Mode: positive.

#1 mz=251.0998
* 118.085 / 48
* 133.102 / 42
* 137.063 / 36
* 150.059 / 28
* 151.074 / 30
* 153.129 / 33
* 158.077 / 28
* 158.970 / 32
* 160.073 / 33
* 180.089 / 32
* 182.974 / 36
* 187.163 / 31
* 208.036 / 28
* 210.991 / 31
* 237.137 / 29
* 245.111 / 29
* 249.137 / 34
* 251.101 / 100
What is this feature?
Ion formula probably C10H16N2NaO4+. This ion alone may not settle the call. Much of the strong signal is not assigned to this ion. Observed at 91 s.

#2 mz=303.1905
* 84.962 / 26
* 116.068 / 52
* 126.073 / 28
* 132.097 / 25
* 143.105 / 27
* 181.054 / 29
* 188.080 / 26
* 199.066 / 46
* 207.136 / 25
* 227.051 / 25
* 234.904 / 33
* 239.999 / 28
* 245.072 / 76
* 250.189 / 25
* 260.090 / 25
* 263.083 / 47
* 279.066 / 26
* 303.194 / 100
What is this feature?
Formula: undetermined. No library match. Observed at 98 s.

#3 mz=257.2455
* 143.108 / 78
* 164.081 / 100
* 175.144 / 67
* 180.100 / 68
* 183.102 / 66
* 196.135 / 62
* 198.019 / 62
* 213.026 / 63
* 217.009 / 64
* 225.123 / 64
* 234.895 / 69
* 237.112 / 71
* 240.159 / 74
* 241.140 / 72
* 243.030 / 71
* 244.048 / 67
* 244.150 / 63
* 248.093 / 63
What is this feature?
Ion formula probably C16H33O2+. This scan alone may not settle the call. Much of the strong signal is not assigned to this ion. Observed at 103 s.

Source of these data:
Sample origin: Homo sapiens
Instrument: maXis (Bruker Daltonics maXis series)
Study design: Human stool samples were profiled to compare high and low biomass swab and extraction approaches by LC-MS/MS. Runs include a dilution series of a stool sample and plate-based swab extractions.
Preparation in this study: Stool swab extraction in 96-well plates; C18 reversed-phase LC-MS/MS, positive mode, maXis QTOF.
Material: human stool
Title: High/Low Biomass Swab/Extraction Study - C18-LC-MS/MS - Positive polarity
